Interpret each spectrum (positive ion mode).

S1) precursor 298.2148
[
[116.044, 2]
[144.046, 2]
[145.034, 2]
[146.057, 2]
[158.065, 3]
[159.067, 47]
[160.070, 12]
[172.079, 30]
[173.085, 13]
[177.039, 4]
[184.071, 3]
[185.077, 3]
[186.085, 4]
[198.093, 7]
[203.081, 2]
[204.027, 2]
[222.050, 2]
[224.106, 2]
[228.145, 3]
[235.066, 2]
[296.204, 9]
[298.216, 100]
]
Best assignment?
Ion C20H28NO+, likely [M+H]+ of C20H27NO; structure open. This scan alone may not settle the call. It comes off at 4.5 min.
Peak assignments: 144.046 = C9H6NO+ (loss of C11H22) | 198.093 = C13H12NO+ (loss of C7H16) | 298.216 = C20H28NO+ (precursor)
Ranked candidates for C20H27NO [M+H]+: 0.08 2-[(Z)-undec-4-enyl]-1H-quinolin-4-one, CCCCCCC=CCCCc1cc(=O)c2ccccc2[nH]1 | 0.07 2-undec-3-enyl-1H-quinolin-4-one, CCCCCCCC=CCCc1cc(=O)c2ccccc2[nH]1 | 0.03 2-[(Z)-dec-3-enyl]-1-methylquinolin-4-one, CCCCCCC=CCCc1cc(=O)c2ccccc2n1C | 0.82 none of these

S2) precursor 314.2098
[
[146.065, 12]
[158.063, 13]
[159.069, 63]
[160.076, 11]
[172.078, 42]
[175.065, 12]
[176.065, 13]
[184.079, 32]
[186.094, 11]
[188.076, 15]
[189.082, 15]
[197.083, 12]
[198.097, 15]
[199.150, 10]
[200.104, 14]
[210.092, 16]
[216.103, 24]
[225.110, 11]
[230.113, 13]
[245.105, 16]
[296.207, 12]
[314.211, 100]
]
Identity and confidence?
Best ion formula, uncertain: C20H28NO2+. Some main peaks are unassigned, so the spectrum may be mixed. It comes off at 4.5 min.

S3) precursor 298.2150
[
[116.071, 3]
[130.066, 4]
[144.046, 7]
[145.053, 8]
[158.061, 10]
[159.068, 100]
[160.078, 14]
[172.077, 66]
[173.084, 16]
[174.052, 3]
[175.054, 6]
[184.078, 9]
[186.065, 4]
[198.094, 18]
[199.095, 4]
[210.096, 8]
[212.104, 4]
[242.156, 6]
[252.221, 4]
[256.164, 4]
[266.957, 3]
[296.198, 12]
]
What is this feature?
Tentatively CCCCCCCCC=CCc1cc(=O)c2ccccc2[nH]1 or a related isomer (C20H27NO, [M+H]+). Likely class: Quinolines and derivatives. It comes off at 4.5 min.
Peak assignments: 130.066 = C9H8N+ (loss of C11H20O) | 144.046 = C9H6NO+ (loss of C11H22) | 158.061 = C10H8NO+ (loss of C10H20) | 172.077 = C11H10NO+ (loss of C9H18) | 242.156 = C16H20NO+ (loss of C4H8)
Ranked candidates for C20H27NO [M+H]+: 0.51 CCCCCCCCC=CCc1cc(=O)c2ccccc2[nH]1 | 0.06 2-[(E)-dec-1-enyl]-1-methylquinolin-4-one, CCCCCCCCC=Cc1cc(=O)c2ccccc2n1C | 0.04 2-octyl-1-prop-1-enylquinolin-4-one, CC=Cn1c(CCCCCCCC)cc(=O)c2ccccc21 | 0.39 none of these

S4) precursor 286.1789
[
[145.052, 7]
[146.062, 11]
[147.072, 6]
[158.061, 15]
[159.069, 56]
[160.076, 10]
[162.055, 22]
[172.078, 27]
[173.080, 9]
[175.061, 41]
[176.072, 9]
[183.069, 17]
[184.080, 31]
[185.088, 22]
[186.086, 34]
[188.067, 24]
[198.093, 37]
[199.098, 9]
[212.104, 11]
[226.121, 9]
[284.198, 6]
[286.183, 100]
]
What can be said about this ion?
[M+H]+ of C18H23NO2; best candidate, uncertain: 1-hydroxy-2-(non-1-en-1-yl)quinolin-4-one, CCCCCCCC=Cc1cc(=O)c2ccccc2n1O. Likely class: Quinolines and derivatives. It comes off at 4.1 min.
Peak assignments: 158.061 = C10H8NO+ (loss of C8H16O) | 162.055 = C9H8NO2+ (loss of C9H16) | 176.072 = C10H10NO2+ (loss of C8H14) | 198.093 = C13H12NO+ (loss of C5H12O) | 226.121 = C15H16NO+ (loss of C3H8O) | 286.183 = C18H24NO2+ (precursor)
Ranked candidates for C18H23NO2 [M+H]+: 0.56 1-hydroxy-2-(non-1-en-1-yl)quinolin-4-one, CCCCCCCC=Cc1cc(=O)c2ccccc2n1O | 0.17 CCCCCC=CCc1c(C)c(O)c2ccccc2[n+]1[O-] | 0.27 none of these

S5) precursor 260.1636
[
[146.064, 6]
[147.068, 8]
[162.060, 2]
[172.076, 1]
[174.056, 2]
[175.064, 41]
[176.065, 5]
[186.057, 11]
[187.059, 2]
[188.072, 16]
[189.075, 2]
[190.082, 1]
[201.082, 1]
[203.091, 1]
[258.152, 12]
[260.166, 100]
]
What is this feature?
Ion C16H22NO2+, likely [M+H]+ of C16H21NO2; structure open. It comes off at 4.4 min.
Peak assignments: 174.056 = C10H8NO2+ (loss of C6H14) | 188.072 = C11H10NO2+ (loss of C5H12) | 260.166 = C16H22NO2+ (precursor)
Ranked candidates for C16H21NO2 [M+H]+: 0.25 2-heptyl-3-hydroxy-4(1H)-Quinolone, CCCCCCCc1nc2ccccc2c(O)c1O | 0.75 none of these

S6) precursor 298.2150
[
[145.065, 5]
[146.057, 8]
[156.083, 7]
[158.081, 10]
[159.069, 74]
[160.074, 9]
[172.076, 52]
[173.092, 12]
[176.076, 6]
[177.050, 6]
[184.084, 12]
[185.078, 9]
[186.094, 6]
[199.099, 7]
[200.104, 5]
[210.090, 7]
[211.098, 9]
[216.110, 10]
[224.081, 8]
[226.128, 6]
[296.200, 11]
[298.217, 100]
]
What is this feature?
Ion C20H28NO+, likely [M+H]+ of C20H27NO; structure open. Likely class: Quinolines and derivatives. It comes off at 4.3 min.
Peak assignments: 145.065 = C10H9O+ (loss of C10H19N) | 172.076 = C11H10NO+ (loss of C9H18) | 298.217 = C20H28NO+ (precursor)
Ranked candidates for C20H27NO [M+H]+: 0.10 2-[(Z)-undec-4-enyl]-1H-quinolin-4-one, CCCCCCC=CCCCc1cc(=O)c2ccccc2[nH]1 | 0.08 2-undec-3-enyl-1H-quinolin-4-one, CCCCCCCC=CCCc1cc(=O)c2ccccc2[nH]1 | 0.82 none of these

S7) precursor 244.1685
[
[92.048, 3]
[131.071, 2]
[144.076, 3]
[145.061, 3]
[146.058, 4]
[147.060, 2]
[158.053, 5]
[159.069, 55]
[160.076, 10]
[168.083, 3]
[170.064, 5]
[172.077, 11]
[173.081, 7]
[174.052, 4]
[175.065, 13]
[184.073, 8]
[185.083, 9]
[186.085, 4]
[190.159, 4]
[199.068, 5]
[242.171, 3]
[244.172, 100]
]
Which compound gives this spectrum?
Likely HHQ, CCCCCCCc1cc(=O)c2ccccc2[nH]1 (C16H21NO, [M+H]+). Likely class: Quinolines and derivatives. It comes off at 3.9 min.
Peak assignments: 92.048 = C6H6N+ (loss of C10H16O) | 172.077 = C11H10NO+ (*CCc1cc(=O)c2ccccc2[nH]1) | 190.159 = C13H20N+ (loss of C3H2O) | 244.172 = C16H22NO+ (precursor)
Ranked candidates for C16H21NO [M+H]+: 0.88 HHQ, CCCCCCCc1cc(=O)c2ccccc2[nH]1 | 0.12 none of these

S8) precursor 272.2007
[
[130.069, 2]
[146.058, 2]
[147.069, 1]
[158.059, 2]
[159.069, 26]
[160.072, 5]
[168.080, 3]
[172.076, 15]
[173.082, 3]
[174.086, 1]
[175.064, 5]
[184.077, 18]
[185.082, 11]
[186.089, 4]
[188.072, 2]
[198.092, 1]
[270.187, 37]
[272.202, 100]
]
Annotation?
[M+H]+ of C18H25NO; best candidate, uncertain: 2-Nonylquinolin-4(1h)-One, CCCCCCCCCc1cc(=O)c2ccccc2[nH]1. It comes off at 4.5 min.

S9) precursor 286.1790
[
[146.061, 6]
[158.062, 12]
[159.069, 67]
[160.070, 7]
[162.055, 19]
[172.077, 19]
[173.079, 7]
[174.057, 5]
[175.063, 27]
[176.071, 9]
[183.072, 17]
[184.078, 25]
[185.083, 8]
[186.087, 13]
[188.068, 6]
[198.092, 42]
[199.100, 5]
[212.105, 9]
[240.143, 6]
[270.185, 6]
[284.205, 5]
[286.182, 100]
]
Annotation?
[M+H]+ of C18H23NO2; best candidate, uncertain: 1-hydroxy-2-(non-1-en-1-yl)quinolin-4-one, CCCCCCCC=Cc1cc(=O)c2ccccc2n1O. Likely class: Quinolines and derivatives. It comes off at 4.2 min.
Peak assignments: 146.061 = C9H8NO+ (loss of C9H16O) | 158.062 = C10H8NO+ (loss of C8H16O) | 162.055 = C9H8NO2+ (loss of C9H16) | 172.077 = C11H10NO+ (loss of C7H14O) | 176.071 = C10H10NO2+ (loss of C8H14) | 198.092 = C13H12NO+ (loss of C5H12O) | 212.105 = C14H14NO+ (loss of C4H10O) | 286.182 = C18H24NO2+ (precursor)
Ranked candidates for C18H23NO2 [M+H]+: 0.57 1-hydroxy-2-(non-1-en-1-yl)quinolin-4-one, CCCCCCCC=Cc1cc(=O)c2ccccc2n1O | 0.17 CCCCCC=CCc1c(C)c(O)c2ccccc2[n+]1[O-] | 0.26 none of these

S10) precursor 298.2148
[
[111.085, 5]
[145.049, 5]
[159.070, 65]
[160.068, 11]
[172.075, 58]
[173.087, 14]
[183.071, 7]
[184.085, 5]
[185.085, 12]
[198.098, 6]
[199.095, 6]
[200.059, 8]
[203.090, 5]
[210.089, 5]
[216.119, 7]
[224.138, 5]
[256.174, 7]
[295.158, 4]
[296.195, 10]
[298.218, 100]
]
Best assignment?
Best ion formula, uncertain: C20H28NO+. This scan alone may not settle the call. It comes off at 4.3 min.

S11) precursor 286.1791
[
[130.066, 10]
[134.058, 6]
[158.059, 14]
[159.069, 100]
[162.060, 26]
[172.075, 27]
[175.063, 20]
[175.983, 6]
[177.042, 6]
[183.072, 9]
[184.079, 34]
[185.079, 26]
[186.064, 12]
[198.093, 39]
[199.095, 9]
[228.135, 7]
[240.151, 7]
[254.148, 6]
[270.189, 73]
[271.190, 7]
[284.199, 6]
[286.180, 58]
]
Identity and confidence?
Ion C18H24NO2+, likely [M+H]+ of C18H23NO2; structure open. It comes off at 3.8 min.
Peak assignments: 130.066 = C9H8N+ (loss of C9H16O2) | 134.058 = C8H8NO+ (loss of C10H16O) | 158.059 = C10H8NO+ (loss of C8H16O) | 172.075 = C11H10NO+ (loss of C7H14O) | 198.093 = C13H12NO+ (loss of C5H12O) | 286.180 = C18H24NO2+ (precursor)

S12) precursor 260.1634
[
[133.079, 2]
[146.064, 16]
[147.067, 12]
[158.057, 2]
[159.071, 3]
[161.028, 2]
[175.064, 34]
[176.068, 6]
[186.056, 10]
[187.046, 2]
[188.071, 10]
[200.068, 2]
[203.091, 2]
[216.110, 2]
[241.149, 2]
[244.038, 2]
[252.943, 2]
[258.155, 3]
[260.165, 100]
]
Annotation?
Best ion formula, uncertain: C16H22NO2+. This scan alone may not settle the call. It comes off at 4.5 min.
Peak assignments: 188.071 = C11H10NO2+ (loss of C5H12) | 260.165 = C16H22NO2+ (precursor)

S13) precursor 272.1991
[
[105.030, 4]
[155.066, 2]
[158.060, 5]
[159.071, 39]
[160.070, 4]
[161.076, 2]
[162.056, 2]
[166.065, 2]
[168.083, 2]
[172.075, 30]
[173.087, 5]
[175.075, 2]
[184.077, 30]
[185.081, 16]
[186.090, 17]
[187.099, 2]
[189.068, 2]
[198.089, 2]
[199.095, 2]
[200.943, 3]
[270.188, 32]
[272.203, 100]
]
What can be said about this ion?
Best ion formula, uncertain: C18H26NO+. This scan alone may not settle the call. It comes off at 3.8 min.

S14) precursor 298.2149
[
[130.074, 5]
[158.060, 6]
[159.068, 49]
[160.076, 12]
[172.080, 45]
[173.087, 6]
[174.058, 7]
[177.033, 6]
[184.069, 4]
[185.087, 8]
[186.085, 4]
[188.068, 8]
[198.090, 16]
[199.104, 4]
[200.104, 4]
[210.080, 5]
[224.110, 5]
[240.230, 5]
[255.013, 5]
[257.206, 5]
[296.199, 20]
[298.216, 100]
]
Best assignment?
Best ion formula, uncertain: C20H28NO+. This scan alone may not settle the call. It comes off at 4.3 min.

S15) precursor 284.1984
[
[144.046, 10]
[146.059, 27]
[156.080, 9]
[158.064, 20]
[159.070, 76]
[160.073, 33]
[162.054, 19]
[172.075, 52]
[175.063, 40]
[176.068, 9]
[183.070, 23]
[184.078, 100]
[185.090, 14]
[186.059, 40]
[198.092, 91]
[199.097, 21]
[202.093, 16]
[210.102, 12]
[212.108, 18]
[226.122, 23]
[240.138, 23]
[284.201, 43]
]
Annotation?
Ion C19H26NO+, likely [M+H]+ of C19H25NO; structure open. Some main peaks are unassigned, so the spectrum may be mixed. It comes off at 4.4 min.

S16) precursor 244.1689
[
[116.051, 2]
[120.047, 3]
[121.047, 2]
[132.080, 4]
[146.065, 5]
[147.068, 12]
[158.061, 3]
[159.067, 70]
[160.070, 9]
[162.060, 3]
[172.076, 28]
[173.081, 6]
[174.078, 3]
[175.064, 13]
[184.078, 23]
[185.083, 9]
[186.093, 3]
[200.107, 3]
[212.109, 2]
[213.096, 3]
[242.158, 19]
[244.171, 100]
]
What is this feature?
Likely HHQ, CCCCCCCc1cc(=O)c2ccccc2[nH]1 (C16H21NO, [M+H]+). It comes off at 3.9 min.
Peak assignments: 132.080 = C9H10N+ (loss of C7H12O) | 172.076 = C11H10NO+ (*CCc1cc(=O)c2ccccc2[nH]1) | 186.093 = C12H12NO+ (*CCCc1cc(=O)c2ccccc2[nH]1) | 200.107 = C13H14NO+ (loss of C3H8) | 244.171 = C16H22NO+ (precursor)
Ranked candidates for C16H21NO [M+H]+: 0.84 HHQ, CCCCCCCc1cc(=O)c2ccccc2[nH]1 | 0.16 none of these

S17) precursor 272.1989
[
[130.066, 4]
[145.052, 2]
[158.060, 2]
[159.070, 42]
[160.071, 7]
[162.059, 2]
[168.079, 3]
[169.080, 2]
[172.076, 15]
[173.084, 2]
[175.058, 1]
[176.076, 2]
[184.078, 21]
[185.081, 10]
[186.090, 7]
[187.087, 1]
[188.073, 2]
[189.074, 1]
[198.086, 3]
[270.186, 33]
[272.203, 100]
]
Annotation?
[M+H]+ of C18H25NO; best candidate, uncertain: 2-Nonylquinolin-4(1h)-One, CCCCCCCCCc1cc(=O)c2ccccc2[nH]1. It comes off at 4.0 min.

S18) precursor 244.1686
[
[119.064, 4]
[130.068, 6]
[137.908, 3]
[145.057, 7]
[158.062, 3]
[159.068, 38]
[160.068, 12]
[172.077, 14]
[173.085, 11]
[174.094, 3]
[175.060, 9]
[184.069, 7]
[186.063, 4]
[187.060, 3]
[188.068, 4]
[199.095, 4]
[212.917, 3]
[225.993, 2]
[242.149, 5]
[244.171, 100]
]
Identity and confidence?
Best ion formula, uncertain: C16H22NO+. This scan alone may not settle the call. It comes off at 3.8 min.
Peak assignments: 172.077 = C11H10NO+ (loss of C5H12) | 244.171 = C16H22NO+ (precursor)
Ranked candidates for C16H21NO [M+H]+: 0.06 2-hexyl-3-methyl-1H-quinolin-4-one, CCCCCCc1[nH]c2ccccc2c(=O)c1C (in silico) | 0.05 HHQ, CCCCCCCc1cc(=O)c2ccccc2[nH]1 | 0.89 none of these

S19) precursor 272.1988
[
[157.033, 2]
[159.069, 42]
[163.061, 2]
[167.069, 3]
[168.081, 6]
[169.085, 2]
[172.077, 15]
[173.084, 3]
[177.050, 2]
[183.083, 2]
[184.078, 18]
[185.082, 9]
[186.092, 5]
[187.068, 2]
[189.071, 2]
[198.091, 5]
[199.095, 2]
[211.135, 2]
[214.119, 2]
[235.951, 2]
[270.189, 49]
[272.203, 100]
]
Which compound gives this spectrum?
[M+H]+ of C18H25NO; best candidate, uncertain: 2-Nonylquinolin-4(1h)-One, CCCCCCCCCc1cc(=O)c2ccccc2[nH]1. It comes off at 3.9 min.

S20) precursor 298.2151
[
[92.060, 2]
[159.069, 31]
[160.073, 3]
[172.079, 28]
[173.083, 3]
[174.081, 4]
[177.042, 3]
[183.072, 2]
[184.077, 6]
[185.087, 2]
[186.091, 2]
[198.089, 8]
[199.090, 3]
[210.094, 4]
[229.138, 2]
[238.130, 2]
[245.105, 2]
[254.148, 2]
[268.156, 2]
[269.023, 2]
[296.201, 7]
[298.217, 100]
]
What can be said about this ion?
Best ion formula, uncertain: C20H28NO+. This scan alone may not settle the call. It comes off at 4.4 min.

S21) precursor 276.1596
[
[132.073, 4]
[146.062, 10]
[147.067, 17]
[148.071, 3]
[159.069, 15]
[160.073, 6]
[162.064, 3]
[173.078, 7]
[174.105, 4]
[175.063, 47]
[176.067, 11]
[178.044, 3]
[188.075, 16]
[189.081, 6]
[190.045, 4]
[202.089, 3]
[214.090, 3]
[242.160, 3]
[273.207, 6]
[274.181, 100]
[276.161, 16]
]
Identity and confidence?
Ion C16H22NO3+, likely [M+H]+ of C16H21NO3; structure open. It comes off at 4.2 min.

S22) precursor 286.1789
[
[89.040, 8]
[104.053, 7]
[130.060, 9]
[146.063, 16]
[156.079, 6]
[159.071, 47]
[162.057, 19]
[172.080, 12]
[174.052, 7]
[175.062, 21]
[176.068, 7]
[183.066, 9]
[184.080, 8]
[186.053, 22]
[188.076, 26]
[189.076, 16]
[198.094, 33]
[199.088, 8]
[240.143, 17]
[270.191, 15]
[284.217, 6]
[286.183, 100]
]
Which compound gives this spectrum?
Ion C18H24NO2+, likely [M+H]+ of C18H23NO2; structure open. It comes off at 3.9 min.

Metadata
Organism or sample type: Pseudomonas aeruginosa
MS platform: microTOF LC
This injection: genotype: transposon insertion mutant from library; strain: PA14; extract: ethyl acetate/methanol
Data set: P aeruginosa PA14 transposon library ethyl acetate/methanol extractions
